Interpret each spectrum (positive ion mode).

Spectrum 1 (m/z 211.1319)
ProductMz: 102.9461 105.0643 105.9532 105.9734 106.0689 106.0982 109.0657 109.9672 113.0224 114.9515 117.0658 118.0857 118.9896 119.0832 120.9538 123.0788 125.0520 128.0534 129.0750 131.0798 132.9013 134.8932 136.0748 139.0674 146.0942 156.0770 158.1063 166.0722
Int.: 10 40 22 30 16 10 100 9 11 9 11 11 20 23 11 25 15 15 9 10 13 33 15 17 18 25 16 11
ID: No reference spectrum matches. No formula scored well. By mass alone: 109.0657 C7H9O+, 106.0982 C3H12N3O+. It comes off at 26.0 min.

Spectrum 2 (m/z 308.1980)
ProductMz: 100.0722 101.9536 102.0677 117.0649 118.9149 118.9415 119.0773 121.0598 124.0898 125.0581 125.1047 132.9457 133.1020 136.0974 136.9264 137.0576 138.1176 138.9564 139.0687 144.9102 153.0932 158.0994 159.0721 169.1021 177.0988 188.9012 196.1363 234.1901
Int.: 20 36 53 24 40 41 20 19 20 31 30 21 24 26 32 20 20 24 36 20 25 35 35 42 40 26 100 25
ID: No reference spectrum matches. No formula scored well. By mass alone: 169.1021 C13H13+, 136.0974 C5H14NO3+, 133.1020 C10H13+, 117.0649 C4H9N2O2+. It comes off at 26.2 min.

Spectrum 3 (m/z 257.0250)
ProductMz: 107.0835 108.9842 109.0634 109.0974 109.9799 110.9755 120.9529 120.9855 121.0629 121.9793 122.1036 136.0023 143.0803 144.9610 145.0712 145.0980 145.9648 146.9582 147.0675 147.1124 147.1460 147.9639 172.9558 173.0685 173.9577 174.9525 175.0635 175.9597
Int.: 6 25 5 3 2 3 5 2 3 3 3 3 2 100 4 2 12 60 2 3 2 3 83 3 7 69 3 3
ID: Reads as inorganic or metal-containing ion. Estimated probability 0.80. It comes off at 26.1 min.

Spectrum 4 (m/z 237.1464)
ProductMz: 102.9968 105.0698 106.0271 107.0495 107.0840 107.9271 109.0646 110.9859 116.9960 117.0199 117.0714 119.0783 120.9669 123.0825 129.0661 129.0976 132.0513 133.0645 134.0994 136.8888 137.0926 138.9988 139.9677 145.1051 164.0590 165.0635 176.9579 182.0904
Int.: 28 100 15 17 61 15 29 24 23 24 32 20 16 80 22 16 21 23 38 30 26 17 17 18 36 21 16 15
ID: Ion formula probably C12H22NaO3+. This spectrum alone may not be enough to confirm it. Much of the strong signal is not assigned to this ion. It comes off at 26.3 min.

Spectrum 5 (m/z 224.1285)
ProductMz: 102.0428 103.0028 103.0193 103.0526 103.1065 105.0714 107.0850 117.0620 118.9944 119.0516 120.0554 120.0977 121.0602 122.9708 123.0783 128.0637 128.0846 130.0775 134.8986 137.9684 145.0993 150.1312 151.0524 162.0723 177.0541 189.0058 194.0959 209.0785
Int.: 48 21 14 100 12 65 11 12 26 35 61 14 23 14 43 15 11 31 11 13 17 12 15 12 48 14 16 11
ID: Ion formula probably C12H18NO3+. This scan alone may not settle the call. Much of the strong signal is not assigned to this ion. It comes off at 26.1 min.

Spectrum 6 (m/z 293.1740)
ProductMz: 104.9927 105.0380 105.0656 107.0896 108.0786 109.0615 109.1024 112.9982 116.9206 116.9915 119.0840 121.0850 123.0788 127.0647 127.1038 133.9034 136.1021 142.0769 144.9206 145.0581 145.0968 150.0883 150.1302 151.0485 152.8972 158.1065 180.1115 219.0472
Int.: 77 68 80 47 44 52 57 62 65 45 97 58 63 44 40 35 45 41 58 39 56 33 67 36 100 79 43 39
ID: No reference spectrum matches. No formula scored well. By mass alone: 145.0968 C6H13N2O2+, 121.0850 C5H13O3+, 105.0656 C3H9N2O2+. It comes off at 26.0 min.

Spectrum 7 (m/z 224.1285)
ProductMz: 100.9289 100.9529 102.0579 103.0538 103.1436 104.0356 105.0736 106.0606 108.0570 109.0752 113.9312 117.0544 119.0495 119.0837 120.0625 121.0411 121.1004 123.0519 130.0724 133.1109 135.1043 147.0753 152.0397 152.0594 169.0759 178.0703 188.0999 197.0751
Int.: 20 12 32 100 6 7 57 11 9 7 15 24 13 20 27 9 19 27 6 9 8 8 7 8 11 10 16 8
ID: Ion formula probably C12H18NO3+. Much of the strong signal is not assigned to this ion. It comes off at 26.6 min.

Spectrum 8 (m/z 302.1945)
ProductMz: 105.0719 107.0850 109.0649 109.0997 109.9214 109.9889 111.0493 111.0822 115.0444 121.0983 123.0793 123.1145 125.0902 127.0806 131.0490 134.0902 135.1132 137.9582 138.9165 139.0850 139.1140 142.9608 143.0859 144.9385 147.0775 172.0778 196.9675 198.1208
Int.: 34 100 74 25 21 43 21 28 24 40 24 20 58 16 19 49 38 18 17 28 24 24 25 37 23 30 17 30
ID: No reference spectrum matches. No formula scored well. By mass alone: 143.0859 C11H11+, 107.0850 C8H11+. It comes off at 26.0 min.

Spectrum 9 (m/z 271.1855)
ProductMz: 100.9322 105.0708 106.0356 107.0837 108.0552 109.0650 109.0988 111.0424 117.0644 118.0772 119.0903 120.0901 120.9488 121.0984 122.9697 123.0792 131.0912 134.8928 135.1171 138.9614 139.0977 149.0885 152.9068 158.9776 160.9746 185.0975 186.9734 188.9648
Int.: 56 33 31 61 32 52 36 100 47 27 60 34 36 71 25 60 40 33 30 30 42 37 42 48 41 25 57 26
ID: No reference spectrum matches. No formula scored well. By mass alone: 135.1171 C10H15+, 108.0552 C5H6N3+. It comes off at 26.2 min.

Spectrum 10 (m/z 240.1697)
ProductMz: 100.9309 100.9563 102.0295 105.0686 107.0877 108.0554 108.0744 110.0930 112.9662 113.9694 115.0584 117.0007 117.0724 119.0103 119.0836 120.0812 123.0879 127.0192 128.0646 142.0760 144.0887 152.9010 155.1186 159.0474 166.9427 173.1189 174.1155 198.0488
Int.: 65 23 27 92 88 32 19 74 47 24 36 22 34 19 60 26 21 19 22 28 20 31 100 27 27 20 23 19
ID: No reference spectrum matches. No formula scored well. By mass alone: 155.1186 C8H15N2O+, 120.0812 C8H10N+, 108.0554 C5H6N3+. Often a marker: 120.0812 (phenylalanine immonium); isomers are possible. It comes off at 26.5 min.

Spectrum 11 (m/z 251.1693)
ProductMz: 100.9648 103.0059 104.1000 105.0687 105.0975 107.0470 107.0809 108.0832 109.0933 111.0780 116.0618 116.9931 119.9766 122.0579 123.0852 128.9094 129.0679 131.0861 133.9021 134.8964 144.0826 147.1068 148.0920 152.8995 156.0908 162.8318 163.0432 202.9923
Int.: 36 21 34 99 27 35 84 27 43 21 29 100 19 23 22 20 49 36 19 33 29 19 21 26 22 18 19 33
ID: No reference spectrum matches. No formula scored well. By mass alone: 107.0809 C3H11N2O2+. It comes off at 26.0 min.

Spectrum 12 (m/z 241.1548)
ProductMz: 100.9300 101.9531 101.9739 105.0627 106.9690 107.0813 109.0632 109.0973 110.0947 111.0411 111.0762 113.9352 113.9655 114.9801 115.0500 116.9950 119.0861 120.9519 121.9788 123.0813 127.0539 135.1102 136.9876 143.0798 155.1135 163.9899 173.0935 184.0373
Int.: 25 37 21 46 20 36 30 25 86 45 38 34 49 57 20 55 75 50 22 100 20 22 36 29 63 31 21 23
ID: Ion C12H21N2O3+, likely [M+H]+ of C12H20N2O3; structure open. Much of the strong signal is not assigned to this ion. It comes off at 26.2 min.

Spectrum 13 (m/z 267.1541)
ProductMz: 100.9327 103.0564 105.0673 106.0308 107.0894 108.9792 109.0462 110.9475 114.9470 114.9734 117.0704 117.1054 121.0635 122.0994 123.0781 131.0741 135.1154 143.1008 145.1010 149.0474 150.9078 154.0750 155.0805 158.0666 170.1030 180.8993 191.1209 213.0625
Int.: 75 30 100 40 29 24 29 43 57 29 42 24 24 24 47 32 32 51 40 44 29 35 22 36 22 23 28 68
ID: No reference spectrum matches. No formula scored well. By mass alone: 170.1030 C6H12N5O+, 145.1010 C11H13+, 117.0704 C9H9+. It comes off at 26.4 min.

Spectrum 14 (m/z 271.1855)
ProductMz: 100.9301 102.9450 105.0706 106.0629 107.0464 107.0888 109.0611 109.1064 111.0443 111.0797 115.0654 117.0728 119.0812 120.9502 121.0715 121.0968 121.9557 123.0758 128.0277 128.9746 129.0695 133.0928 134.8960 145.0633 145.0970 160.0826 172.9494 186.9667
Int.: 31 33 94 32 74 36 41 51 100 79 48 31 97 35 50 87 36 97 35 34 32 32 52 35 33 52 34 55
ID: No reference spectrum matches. No formula scored well. By mass alone: 121.0968 C4H13N2O2+. It comes off at 25.8 min.

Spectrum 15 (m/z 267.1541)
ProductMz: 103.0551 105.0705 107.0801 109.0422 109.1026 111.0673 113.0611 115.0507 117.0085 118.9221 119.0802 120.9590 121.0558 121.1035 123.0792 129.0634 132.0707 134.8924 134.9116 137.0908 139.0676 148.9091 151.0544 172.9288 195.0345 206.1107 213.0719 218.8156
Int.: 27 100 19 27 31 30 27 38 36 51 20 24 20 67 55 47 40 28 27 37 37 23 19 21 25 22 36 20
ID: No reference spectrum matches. No formula scored well. By mass alone: 105.0705 C8H9+, 103.0551 C8H7+. It comes off at 25.9 min.

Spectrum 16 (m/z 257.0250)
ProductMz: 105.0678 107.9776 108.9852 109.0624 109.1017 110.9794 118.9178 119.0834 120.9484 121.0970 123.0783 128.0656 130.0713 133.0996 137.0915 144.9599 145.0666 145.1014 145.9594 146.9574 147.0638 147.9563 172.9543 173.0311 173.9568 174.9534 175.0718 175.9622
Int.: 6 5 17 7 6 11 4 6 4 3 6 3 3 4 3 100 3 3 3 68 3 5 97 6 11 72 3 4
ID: Reads as inorganic or metal-containing ion. Estimated probability 0.80. It comes off at 26.6 min.

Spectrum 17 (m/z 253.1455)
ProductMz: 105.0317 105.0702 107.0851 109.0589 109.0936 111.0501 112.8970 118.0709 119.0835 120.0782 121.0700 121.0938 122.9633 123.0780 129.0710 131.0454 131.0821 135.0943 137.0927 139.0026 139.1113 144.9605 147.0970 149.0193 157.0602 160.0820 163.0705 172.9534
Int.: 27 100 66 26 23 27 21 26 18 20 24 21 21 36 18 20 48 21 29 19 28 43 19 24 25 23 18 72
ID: Ion formula probably C14H21O4+. This spectrum alone may not be enough to confirm it. Much of the strong signal is not assigned to this ion. It comes off at 26.5 min.

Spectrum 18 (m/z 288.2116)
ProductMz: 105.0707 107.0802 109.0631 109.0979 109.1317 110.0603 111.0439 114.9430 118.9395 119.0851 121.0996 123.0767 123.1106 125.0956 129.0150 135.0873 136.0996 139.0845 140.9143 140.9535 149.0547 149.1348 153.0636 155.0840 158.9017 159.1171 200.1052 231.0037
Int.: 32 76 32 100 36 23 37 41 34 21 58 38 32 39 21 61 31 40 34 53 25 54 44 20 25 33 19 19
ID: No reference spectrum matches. No formula scored well. It comes off at 26.4 min.

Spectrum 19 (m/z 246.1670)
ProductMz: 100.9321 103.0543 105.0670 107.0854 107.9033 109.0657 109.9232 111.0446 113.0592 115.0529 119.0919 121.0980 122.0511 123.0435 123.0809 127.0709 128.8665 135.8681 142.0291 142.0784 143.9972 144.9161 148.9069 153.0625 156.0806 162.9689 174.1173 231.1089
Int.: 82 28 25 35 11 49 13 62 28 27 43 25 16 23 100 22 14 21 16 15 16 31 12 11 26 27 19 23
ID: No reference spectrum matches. No formula scored well. It comes off at 26.3 min.

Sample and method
Listed for the study as a whole: rat, mouse
MS platform: 6530 QTOF/MS
Preparation in this study: Plasma samples from orally dosed animals analysed by LC-MS/MS on an Agilent 6530 QTOF.
Material: plasma
Time: 2 h
Title: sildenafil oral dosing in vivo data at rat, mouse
